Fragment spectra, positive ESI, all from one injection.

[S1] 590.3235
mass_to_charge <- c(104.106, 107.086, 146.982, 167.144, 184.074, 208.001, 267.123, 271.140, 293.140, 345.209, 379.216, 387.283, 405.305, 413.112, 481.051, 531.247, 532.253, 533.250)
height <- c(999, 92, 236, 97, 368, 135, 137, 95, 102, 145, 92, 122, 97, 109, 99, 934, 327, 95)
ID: Tentatively the lipid LPC 22:6 (C30H50NO7P, [M+Na]+). This scan alone may not settle the call. RT 6.1 min.
Peaks:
- 104.106: C5H14NO+
- 107.086: C8H11+
- 167.144: C11H19O+
- 345.209: C21H29O4+
- 531.247: C27H41NaO7P+ (C3H9N lost)

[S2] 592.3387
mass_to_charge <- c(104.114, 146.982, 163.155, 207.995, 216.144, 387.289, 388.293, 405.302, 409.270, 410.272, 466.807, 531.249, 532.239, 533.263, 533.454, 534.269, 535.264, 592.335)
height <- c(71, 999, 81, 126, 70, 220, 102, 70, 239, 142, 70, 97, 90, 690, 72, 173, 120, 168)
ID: Tentatively the lipid LPC 22:5 (C30H52NO7P, [M+Na]+). RT 6.2 min.
Peaks:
- 146.982: C2H5NaO4P+
- 533.263: C27H43NaO7P+ (C3H9N lost)
- 592.335: precursor

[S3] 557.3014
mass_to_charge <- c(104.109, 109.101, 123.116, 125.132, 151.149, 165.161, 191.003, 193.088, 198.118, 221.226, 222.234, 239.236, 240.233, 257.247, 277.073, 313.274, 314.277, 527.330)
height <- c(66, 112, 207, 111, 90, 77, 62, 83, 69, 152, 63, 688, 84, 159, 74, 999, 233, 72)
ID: Tentatively the lipid SQMG 16:0 (C25H48O11S, [M+H]+). RT 6.3 min.
Peaks:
- 109.101: C8H13+
- 123.116: C9H15+
- 125.132: C9H17+
- 151.149: C11H19+
- 191.003: C2H7O10+
- 193.088: C8H17O3S+
- 221.226: C16H29+
- 239.236: C16H31O+
- 257.247: C16H33O2+
- 313.274: C19H37O3+

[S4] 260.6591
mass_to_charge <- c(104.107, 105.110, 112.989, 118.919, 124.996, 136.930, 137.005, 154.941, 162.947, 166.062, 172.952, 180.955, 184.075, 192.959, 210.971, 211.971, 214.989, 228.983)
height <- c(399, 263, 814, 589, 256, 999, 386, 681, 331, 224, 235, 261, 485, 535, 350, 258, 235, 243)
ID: Reads as inorganic or metal-containing ion. This scan alone may not settle the call. RT 6.4 min.

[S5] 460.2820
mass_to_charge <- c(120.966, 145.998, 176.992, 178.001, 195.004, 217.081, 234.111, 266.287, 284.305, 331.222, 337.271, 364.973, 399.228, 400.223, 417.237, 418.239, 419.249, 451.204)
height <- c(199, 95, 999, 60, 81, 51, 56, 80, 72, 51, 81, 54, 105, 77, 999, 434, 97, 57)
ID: Tentatively the lipid LPE O-16:1 (C21H44NO6P, [M+Na]+). RT 6.4 min.
Peaks:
- 145.998: C2H6NNaO3P+
- 176.992: C3H7NaO5P+
- 266.287: C18H36N+
- 337.271: C19H38NaO3+
- 399.228: C19H37NaO5P+ (C2H7NO lost)
- 400.223: C18H36NNaO5P+ (C3H8O lost)
- 417.237: C19H39NaO6P+ (C2H5N lost)
- 419.249: C19H41NaO6P+ (C2H3N lost)

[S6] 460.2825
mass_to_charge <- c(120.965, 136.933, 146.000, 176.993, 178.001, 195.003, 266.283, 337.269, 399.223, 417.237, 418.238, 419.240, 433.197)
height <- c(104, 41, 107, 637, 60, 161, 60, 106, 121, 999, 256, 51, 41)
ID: Tentatively the lipid LPE O-16:1 (C21H44NO6P, [M+Na]+). RT 6.4 min.
Peaks:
- 146.000: C4H5NO3P+
- 266.283: C18H36N+
- 337.269: C19H38NaO3+
- 399.223: C19H37NaO5P+ (C2H7NO lost)
- 417.237: C19H39NaO6P+ (C2H5N lost)

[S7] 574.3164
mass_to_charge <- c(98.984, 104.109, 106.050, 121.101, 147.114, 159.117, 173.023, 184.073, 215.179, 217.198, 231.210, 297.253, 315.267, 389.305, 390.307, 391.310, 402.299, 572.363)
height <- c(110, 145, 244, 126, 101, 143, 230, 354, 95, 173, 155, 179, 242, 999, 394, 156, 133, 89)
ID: Tentatively the lipid LPS 22:4 (C28H48NO9P, [M+H]+). RT 6.5 min.
Peaks:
- 98.984: H4O4P+
- 106.050: C3H8NO3+
- 121.101: C9H13+
- 159.117: C12H15+
- 215.179: C16H23+
- 231.210: C17H27+
- 315.267: C22H35O+
- 389.305: C25H41O3+
- 402.299: C25H40NO3+

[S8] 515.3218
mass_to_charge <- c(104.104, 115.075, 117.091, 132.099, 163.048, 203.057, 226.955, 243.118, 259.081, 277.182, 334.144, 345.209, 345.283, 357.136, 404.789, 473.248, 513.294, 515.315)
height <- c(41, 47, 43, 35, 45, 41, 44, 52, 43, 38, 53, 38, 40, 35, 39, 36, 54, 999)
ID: Best ion formula, uncertain: C25H48NaO9+. Another ion of the same compound would help confirm this. RT 6.5 min.

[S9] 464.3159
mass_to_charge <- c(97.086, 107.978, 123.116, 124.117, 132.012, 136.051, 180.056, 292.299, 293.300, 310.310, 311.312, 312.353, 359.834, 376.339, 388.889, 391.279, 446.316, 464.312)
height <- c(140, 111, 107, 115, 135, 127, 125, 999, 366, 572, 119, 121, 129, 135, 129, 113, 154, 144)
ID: Best ion formula, uncertain: C23H47NO6P+. RT 6.6 min.
Peaks:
- 123.116: C9H15+
- 292.299: C20H38N+
- 310.310: C20H40NO+
- 464.312: precursor

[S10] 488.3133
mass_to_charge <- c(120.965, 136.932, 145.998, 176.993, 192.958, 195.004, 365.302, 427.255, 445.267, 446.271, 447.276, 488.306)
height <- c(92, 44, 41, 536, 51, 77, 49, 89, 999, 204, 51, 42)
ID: Tentatively the lipid LPE O-18:1 (C23H48NO6P, [M+Na]+). RT 6.9 min.
Peaks:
- 145.998: C2H6NNaO3P+
- 365.302: C21H42NaO3+
- 427.255: C21H41NaO5P+ (C2H7NO lost)
- 445.267: C21H43NaO6P+ (C2H5N lost)
- 488.306: precursor

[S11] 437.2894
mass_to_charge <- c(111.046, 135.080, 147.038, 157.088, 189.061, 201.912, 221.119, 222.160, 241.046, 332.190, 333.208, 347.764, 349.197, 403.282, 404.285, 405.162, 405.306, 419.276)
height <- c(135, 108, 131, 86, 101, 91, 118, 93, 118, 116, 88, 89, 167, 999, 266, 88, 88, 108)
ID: Best ion formula, uncertain: C25H41O6+. RT 7.6 min.

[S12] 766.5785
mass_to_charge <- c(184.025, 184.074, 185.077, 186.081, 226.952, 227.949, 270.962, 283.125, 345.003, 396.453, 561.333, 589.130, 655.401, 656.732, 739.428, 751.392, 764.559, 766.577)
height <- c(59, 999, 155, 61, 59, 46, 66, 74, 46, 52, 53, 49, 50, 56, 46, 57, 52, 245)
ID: Best ion formula, uncertain: C44H81NO7P+. Likely class: Glycerophospholipids. RT 8.4 min.
Peaks:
- 396.453: C27H58N+
- 766.577: precursor

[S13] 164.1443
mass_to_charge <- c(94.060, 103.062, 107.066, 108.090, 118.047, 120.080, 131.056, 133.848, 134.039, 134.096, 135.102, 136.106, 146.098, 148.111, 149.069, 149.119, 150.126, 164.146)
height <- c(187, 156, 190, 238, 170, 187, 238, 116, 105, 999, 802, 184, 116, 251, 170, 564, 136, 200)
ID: Ion formula C11H18N+; adduct and structure open. This scan alone may not settle the call. Some main peaks are unassigned, so the spectrum may be mixed. RT 8.4 min.

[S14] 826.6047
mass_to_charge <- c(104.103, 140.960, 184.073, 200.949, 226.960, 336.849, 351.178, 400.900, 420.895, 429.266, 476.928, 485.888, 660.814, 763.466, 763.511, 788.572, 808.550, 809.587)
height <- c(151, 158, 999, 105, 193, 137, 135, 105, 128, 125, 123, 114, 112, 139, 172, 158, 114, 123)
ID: Tentatively the lipid PC 38:4;O (C46H84NO9P, [M+H]+). This scan alone may not settle the call. RT 8.8 min.
Peaks:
- 140.960: CH2O6P+
- 184.073: C5H15NO4P+
- 788.572: C43H83NO9P+ (C3H2 lost)

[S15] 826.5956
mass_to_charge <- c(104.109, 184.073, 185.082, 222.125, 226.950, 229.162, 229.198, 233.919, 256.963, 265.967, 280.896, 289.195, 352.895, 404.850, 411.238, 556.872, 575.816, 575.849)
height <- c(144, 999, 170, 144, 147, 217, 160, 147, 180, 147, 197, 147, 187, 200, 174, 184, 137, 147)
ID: Best ion formula, uncertain: C46H85NO9P+. RT 8.9 min.

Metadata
Sample origin: Acropora yongei
Acquired on: maXis
Study design: Acropora yongei corals were examined for changes in platelet-activating factor (PAF) and related lipids under tissue growth, shading versus higher UV light, and competitive interactions.
This injection: method: C18 UPLC, positive ESI, maXis Q-TOF; extract: 70% methanol; material: coral tissue extract
Title: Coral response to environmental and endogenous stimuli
